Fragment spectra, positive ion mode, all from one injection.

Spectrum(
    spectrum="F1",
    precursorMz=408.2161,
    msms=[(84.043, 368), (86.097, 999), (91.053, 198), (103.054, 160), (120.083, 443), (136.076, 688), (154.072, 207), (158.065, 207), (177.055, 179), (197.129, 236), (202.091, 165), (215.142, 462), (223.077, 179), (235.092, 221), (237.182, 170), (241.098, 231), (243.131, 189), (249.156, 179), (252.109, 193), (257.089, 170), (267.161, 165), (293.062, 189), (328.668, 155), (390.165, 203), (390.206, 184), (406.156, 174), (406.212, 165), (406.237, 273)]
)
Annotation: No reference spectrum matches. Formula: undetermined. Mass differences fit H2O to 390.206. By mass alone: 136.076 C8H10NO+, 103.054 C8H7+, 86.097 C5H12N+. Retention 2.6 min.

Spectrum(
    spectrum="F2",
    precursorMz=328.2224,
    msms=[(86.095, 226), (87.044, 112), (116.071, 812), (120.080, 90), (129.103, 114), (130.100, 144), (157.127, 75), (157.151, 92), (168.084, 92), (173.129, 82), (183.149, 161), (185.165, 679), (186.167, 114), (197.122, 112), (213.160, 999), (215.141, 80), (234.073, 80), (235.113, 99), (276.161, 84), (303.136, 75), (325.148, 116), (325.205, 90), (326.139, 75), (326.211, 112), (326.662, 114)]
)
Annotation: [M+H]+ of C16H29N3O4; a weak lead is Ile-Val-Pro, CCC(C)C(N)C(=O)NC(C(=O)N1CCCC1C(=O)O)C(C)C or something close to it. Likely class: Carboxylic acids and derivatives. (p = 0.52). Retention 2.2 min.
Candidates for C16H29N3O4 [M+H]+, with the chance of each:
- Val-Leu-Pro, CC(C)CC(NC(=O)C(N)C(C)C)C(=O)N1CCCC1C(=O)O, p=0.29
- Val-Ile-Pro, CCC(C)C(NC(=O)C(N)C(C)C)C(=O)N1CCCC1C(=O)O, p=0.14
- Ile-Val-Pro, CCC(C)C(N)C(=O)NC(C(=O)N1CCCC1C(=O)O)C(C)C, p=0.06
- Leu-Val-Pro, CC(C)CC(N)C(=O)NC(C(=O)N1CCCC1C(=O)O)C(C)C, p=0.05
- something else, p=0.46
Fragment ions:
- 213.160 = C11H21N2O2+
- 185.165 = C10H21N2O+
- 183.149 = C10H19N2O+
- 173.129 = C8H17N2O2+
- 120.080 = C8H10N+
- 116.071 = C5H10NO2+
- 87.044 = C4H7O2+
- 86.095 = C5H12N+

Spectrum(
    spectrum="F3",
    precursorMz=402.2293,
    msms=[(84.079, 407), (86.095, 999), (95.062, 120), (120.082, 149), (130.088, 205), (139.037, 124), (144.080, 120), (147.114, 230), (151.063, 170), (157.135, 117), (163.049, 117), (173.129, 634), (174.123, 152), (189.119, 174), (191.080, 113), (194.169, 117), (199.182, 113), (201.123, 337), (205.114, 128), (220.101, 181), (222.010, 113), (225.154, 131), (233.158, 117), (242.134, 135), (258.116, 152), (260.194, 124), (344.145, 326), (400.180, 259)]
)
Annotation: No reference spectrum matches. Formula: undetermined. By mass alone: 86.095 C5H12N+. Retention 2.5 min.

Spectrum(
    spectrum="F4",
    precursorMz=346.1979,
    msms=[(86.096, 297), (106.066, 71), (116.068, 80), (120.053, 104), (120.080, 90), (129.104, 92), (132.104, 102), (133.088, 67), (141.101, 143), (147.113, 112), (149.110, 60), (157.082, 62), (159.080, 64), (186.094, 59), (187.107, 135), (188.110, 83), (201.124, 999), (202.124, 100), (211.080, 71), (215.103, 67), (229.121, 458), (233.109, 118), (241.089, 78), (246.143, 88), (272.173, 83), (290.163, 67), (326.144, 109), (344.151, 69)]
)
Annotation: Tentative composition C15H28N3O6+. (p = 0.62). Retention 2.3 min.
Candidates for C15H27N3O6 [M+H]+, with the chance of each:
- Leu-Asp-Val, CC(C)CC(N)C(=O)NC(CC(=O)O)C(=O)NC(C(=O)O)C(C)C, p=0.32
- Ile-Asp-Val, CCC(C)C(N)C(=O)NC(CC(=O)O)C(=O)NC(C(=O)O)C(C)C, p=0.07
- Asp-Leu-Val, CC(C)CC(NC(=O)C(N)CC(=O)O)C(=O)NC(C(=O)O)C(C)C, p=0.05
- Asp-Ile-Val, CCC(C)C(NC(=O)C(N)CC(=O)O)C(=O)NC(C(=O)O)C(C)C, p=0.05
- Val-Asp-Ile, CCC(C)C(NC(=O)C(CC(=O)O)NC(=O)C(N)C(C)C)C(=O)O, p=0.03
- something else, p=0.48
Fragment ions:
- 229.121 = C13H15N3O+•
- 215.103 = C9H15N2O4+
- 201.124 = C9H17N2O3+
- 187.107 = C8H15N2O3+
- 159.080 = C11H11O+
- 147.113 = C6H15N2O2+
- 141.101 = C7H13N2O+
- 120.080 = C8H10N+
- 106.066 = C7H8N+
- 86.096 = C5H12N+

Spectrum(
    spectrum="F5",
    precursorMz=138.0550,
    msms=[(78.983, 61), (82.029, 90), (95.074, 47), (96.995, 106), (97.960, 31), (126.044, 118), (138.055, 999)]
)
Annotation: Tentative composition C7H8NO2+. Retention 1.1 min.

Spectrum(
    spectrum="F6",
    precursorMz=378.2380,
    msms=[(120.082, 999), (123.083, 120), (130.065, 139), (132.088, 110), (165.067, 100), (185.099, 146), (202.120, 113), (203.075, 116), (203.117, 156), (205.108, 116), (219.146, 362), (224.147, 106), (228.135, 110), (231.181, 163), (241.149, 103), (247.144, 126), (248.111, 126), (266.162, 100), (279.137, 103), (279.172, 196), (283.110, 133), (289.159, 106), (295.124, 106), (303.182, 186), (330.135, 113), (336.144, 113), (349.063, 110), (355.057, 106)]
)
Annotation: Tentative composition C20H32N3O4+. A better scan would help confirm this. (p = 0.76). Retention 2.6 min.
Fragment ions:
- 303.182 = C18H25NO3+•
- 279.172 = C15H23N2O3+ (C5H9NO lost)
- 247.144 = C14H19N2O2+
- 203.117 = C12H15N2O+
- 130.065 = C9H8N+
- 120.082 = C8H10N+

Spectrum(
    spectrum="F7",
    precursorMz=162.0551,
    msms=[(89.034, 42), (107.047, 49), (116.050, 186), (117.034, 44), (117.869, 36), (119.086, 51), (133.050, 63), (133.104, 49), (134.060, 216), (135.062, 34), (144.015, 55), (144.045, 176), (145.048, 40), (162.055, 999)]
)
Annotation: Ion C9H8NO2+, likely [M+H]+ of C9H7NO2; structure open. A better scan would help confirm this. (p = 0.90). Retention 1.5 min.
Candidates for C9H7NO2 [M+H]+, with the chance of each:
- Quinoline-4,8-diol, Oc1ccnc2c(O)cccc12, p=0.06
- quinoline-2,6-diol, Oc1ccc2nc(O)ccc2c1, p=0.04
- 1,5-isoquinolinediol, O=c1[nH]ccc2c(O)cccc12, p=0.04
- 4,6-Dihydroxyquinoline, O=c1cc[nH]c2ccc(O)cc12, p=0.03
- something else, p=0.83
Fragment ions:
- 162.055 = C9H8NO2+ precursor
- 144.045 = C9H6NO+ (H2O lost)
- 134.060 = C8H8NO+ (CO lost)
- 117.034 = C8H5O+ (CH3NO lost)
- 116.050 = C8H6N+ (CH2O2 lost)

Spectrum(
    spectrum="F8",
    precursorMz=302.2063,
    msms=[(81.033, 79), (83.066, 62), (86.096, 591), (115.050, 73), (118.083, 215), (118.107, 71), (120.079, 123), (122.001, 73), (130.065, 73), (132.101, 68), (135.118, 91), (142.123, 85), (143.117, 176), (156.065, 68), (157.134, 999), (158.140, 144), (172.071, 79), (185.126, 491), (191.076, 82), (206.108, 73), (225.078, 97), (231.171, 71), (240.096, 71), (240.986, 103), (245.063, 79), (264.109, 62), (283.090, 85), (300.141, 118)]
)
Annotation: Ion C14H28N3O4+, likely [M+H]+ of C14H27N3O4; structure open. A better scan would help confirm this. (p = 0.88). Retention 2.2 min.
Candidates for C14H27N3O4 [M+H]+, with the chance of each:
- Ala-Leu-Val, CC(C)CC(NC(=O)C(C)N)C(=O)NC(C(=O)O)C(C)C, p=0.15
- Ala-Ile-Val, CCC(C)C(NC(=O)C(C)N)C(=O)NC(C(=O)O)C(C)C, p=0.08
- Ala-Val-Leu, CC(C)CC(NC(=O)C(NC(=O)C(C)N)C(C)C)C(=O)O, p=0.03
- something else, p=0.74
Fragment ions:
- 231.171 = C11H23N2O3+ (C3H5NO lost)
- 172.071 = C6H10N3O3+
- 157.134 = C8H17N2O+
- 156.065 = C7H10NO3+
- 143.117 = C7H15N2O+
- 142.123 = C8H16NO+
- 130.065 = C9H8N+
- 115.050 = C4H7N2O2+
- 86.096 = C5H12N+
- 81.033 = C5H5O+

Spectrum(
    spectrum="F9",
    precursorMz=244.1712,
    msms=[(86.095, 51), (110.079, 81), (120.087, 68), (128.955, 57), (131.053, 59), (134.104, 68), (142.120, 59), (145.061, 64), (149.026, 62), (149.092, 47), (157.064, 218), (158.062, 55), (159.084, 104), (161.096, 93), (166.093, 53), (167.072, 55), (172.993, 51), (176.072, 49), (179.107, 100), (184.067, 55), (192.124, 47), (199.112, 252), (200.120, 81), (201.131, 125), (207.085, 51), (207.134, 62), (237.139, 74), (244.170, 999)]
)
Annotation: Tentatively 3-Hydroxymorphinan, Oc1ccc2c(c1)C13CCCCC1C(C2)NCC3 (C16H21NO, [M+H]+). Retention 2.5 min.

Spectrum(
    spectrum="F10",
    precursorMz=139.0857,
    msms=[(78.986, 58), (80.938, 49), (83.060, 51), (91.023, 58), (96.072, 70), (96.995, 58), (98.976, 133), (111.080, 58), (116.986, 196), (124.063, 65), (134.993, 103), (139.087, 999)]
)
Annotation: Composition C7H11N2O+; not identified further. A better scan would help confirm this. Retention 1.2 min.

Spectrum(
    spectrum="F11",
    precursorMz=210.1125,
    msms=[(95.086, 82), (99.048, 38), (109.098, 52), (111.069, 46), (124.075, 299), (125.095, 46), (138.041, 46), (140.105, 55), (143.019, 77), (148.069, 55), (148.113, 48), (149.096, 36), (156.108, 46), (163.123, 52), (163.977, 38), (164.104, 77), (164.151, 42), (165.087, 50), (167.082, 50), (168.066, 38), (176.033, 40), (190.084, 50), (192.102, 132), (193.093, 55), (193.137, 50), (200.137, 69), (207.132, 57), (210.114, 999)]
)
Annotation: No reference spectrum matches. Tentative formulas, best first: C11H16NO3+ (27% of fragment height). The first would be C11H15NO3 as [M+H]+. Assuming C11H16NO3+: assigned ions: 192.102 C11H14NO2+, 168.066 C8H10NO3+, 149.096 C10H13O+, 148.113 C10H14N+, 124.075 C7H10NO+, 95.086 C7H11+. Mass differences fit H2O to 192.102, C3H6 to 168.066. Retention 2.7 min.

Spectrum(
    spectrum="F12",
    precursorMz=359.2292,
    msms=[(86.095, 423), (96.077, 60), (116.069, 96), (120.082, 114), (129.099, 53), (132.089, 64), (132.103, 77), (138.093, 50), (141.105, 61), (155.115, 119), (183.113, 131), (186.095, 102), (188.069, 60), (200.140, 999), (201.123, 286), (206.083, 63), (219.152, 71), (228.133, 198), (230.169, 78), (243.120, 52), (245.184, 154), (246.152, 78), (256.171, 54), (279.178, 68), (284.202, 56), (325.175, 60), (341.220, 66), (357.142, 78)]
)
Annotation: Tentative composition C16H31N4O5+. (p = 0.79). Retention 2.4 min.
Candidates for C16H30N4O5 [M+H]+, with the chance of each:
- Ile-Asn-Ile, CCC(C)C(N)C(=O)NC(CC(N)=O)C(=O)NC(C(=O)O)C(C)CC, p=0.09
- Leu-Asn-Ile, CCC(C)C(NC(=O)C(CC(N)=O)NC(=O)C(N)CC(C)C)C(=O)O, p=0.07
- Asn-Leu-Leu, CC(C)CC(NC(=O)C(CC(C)C)NC(=O)C(N)CC(N)=O)C(=O)O, p=0.06
- Asn-Ile-Ile, CCC(C)C(NC(=O)C(NC(=O)C(N)CC(N)=O)C(C)CC)C(=O)O, p=0.06
- Leu-Asn-Leu, CC(C)CC(N)C(=O)NC(CC(N)=O)C(=O)NC(CC(C)C)C(=O)O, p=0.05
- something else, p=0.67
Fragment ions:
- 341.220 = C16H29N4O4+ (H2O lost)
- 245.184 = C12H25N2O3+
- 228.133 = C10H18N3O3+
- 201.123 = C9H17N2O3+
- 200.140 = C9H18N3O2+
- 188.069 = C11H10NO2+
- 183.113 = C9H15N2O2+

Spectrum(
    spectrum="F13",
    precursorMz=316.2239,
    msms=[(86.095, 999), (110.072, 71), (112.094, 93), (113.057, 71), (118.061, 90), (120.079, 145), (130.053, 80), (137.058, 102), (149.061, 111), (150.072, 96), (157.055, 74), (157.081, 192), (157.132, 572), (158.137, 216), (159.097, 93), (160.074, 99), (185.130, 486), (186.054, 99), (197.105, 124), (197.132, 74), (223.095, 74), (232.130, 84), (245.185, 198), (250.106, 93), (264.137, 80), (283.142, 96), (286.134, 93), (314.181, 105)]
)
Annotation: Ion C15H30N3O4+, likely [M+H]+ of C15H29N3O4; structure open. A better scan would help confirm this. (p = 0.92). Retention 2.5 min.
Candidates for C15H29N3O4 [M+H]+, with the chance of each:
- Ala-Leu-Leu, CC(C)CC(NC(=O)C(CC(C)C)NC(=O)C(C)N)C(=O)O, p=0.06
- Ala-Ile-Leu, CCC(C)C(NC(=O)C(C)N)C(=O)NC(CC(C)C)C(=O)O, p=0.04
- Ala-Ile-Ile, CCC(C)C(NC(=O)C(NC(=O)C(C)N)C(C)CC)C(=O)O, p=0.03
- Ala-Leu-Ile, CCC(C)C(NC(=O)C(CC(C)C)NC(=O)C(C)N)C(=O)O, p=0.03
- something else, p=0.84
Fragment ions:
- 245.185 = C12H25N2O3+ (C3H5NO lost)
- 232.130 = C9H18N3O4+ (C6H12 lost)
- 197.105 = C10H15NO3+•
- 185.130 = C9H17N2O2+
- 157.132 = C8H17N2O+
- 137.058 = C6H7N3O+•
- 118.061 = C3H8N3O2+

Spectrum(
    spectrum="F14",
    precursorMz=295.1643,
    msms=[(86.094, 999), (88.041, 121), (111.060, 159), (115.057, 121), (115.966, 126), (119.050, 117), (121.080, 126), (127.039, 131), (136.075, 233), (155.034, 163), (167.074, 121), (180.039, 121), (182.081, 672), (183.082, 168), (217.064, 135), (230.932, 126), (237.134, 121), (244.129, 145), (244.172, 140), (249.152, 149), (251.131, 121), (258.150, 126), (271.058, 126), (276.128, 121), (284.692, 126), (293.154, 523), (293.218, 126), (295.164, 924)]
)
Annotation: Tentative composition C15H23N2O4+. A better scan would help confirm this. Some main peaks are unassigned, so the spectrum may be mixed. Retention 1.2 min.

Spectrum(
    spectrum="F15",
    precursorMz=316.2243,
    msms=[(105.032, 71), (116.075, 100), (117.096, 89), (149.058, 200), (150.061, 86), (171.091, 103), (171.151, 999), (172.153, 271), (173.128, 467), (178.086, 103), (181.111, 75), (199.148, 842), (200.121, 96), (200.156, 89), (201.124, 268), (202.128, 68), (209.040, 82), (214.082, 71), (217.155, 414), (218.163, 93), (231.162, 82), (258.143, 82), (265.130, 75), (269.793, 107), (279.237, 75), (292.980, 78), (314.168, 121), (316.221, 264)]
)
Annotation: Tentative composition C15H30N3O4+. A better scan would help confirm this. Some main peaks are unassigned, so the spectrum may be mixed. Retention 1.9 min.

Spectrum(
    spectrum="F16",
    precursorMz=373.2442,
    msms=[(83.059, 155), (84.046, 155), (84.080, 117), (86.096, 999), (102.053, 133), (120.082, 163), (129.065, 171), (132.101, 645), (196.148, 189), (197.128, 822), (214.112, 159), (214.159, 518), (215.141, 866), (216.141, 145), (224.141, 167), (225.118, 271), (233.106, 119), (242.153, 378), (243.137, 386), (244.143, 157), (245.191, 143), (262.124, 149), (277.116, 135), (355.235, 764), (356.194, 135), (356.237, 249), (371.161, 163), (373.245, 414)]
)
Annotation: Tentative composition C17H33N4O5+. (p = 0.77). Retention 2.4 min.
Candidates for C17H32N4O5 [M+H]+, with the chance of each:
- Gln-Ile-Ile, CCC(C)C(NC(=O)C(NC(=O)C(N)CCC(N)=O)C(C)CC)C(=O)O, p=0.10
- Leu-Gln-Ile, CCC(C)C(NC(=O)C(CCC(N)=O)NC(=O)C(N)CC(C)C)C(=O)O, p=0.08
- Gln-Ile-Leu, CCC(C)C(NC(=O)C(N)CCC(N)=O)C(=O)NC(CC(C)C)C(=O)O, p=0.07
- something else, p=0.75
Fragment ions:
- 373.245 = C17H33N4O5+ precursor
- 355.235 = C17H31N4O4+ (H2O lost)
- 242.153 = C16H20NO+
- 225.118 = C6H17N4O5+
- 224.141 = C13H20O3+•
- 214.159 = C15H20N+
- 197.128 = C10H17N2O2+
- 132.101 = C6H14NO2+
- 86.096 = C5H12N+
- 84.080 = C5H10N+

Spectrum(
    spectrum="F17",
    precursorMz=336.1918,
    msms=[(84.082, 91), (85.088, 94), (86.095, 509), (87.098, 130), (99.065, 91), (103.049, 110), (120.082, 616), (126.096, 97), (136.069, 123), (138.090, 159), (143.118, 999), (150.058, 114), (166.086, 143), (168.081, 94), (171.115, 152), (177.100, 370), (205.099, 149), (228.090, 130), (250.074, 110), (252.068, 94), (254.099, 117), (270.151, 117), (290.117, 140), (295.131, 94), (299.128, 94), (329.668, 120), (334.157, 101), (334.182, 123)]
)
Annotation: Composition C17H26N3O4+; not identified further. A better scan would help confirm this. Retention 2.6 min.

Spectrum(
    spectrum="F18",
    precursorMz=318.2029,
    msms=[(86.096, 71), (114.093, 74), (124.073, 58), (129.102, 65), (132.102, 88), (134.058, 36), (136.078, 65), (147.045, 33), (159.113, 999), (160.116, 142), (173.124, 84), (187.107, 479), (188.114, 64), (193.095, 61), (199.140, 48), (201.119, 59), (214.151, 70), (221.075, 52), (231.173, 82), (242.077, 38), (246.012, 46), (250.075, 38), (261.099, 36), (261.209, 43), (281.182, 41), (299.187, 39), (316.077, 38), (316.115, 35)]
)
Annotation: Tentative composition C14H28N3O5+. A better scan would help confirm this. (p = 0.83). Retention 2.0 min.
Candidates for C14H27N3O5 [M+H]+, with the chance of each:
- Ser-Ile-Val, CCC(C)C(NC(=O)C(N)CO)C(=O)NC(C(=O)O)C(C)C, p=0.23
- Ser-Leu-Val, CC(C)CC(NC(=O)C(N)CO)C(=O)NC(C(=O)O)C(C)C, p=0.12
- Leu-Ser-Val, CC(C)CC(N)C(=O)NC(CO)C(=O)NC(C(=O)O)C(C)C, p=0.04
- something else, p=0.61
Fragment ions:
- 187.107 = C8H15N2O3+
- 159.113 = C7H15N2O2+
- 132.102 = C6H14NO2+
- 129.102 = C6H13N2O+
- 86.096 = C5H12N+

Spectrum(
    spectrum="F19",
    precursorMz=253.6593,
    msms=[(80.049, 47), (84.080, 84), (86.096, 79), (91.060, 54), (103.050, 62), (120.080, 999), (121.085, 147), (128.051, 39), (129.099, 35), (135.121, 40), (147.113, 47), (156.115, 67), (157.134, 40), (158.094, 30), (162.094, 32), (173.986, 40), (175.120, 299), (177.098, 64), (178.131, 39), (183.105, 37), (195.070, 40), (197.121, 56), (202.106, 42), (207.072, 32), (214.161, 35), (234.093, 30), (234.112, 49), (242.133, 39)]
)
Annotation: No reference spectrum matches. Formula: undetermined. Retention 2.3 min.
